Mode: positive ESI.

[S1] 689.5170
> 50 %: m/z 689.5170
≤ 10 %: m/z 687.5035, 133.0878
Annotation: Tentative composition C38H74O8P+. A better scan would help confirm this. Observed at 11.2 min.

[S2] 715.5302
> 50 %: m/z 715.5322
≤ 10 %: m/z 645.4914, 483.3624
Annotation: Tentative composition C38H76NaO10+. Another ion of the same compound would help confirm this. Observed at 11.2 min.
Fragment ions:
483.3624: C26H52NaO6+
715.5322: precursor

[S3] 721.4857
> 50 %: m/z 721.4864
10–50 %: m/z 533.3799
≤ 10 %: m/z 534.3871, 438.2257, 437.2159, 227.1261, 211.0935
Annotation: Tentative composition C39H70NaO10+. Observed at 11.4 min.
Fragment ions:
211.0935: C9H16NaO4+
437.2159: C21H34NaO8+
721.4864: precursor

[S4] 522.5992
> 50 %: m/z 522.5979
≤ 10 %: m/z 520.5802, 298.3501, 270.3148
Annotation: The ion is C36H76N+. Class: Organonitrogen compounds. Observed at 13.1 min.
Fragment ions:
270.3148: C18H40N+
298.3501: C20H44N+
522.5979: precursor

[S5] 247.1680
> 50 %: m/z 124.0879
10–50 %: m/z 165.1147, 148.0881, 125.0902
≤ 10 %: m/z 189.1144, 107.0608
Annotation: Tentative composition C12H19N6+. Observed at 14.2 min.
Fragment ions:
107.0608: C6H7N2+ loss of C6H12N4
124.0879: C6H10N3+ loss of C6H9N3
148.0881: C8H10N3+ loss of C4H9N3
165.1147: C8H13N4+ loss of C4H6N2
189.1144: C10H13N4+ loss of C2H6N2

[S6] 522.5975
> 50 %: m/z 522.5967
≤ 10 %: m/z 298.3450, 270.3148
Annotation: The ion is C36H76N+. Class: Organonitrogen compounds. Observed at 14.2 min.
Fragment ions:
270.3148: C18H40N+
298.3450: C20H44N+
522.5967: precursor

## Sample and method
Organism listed for the study: Homo sapiens
Instrument: maXis
Material: child mattress dust
Health: no asthma
Project: Mattress Dust
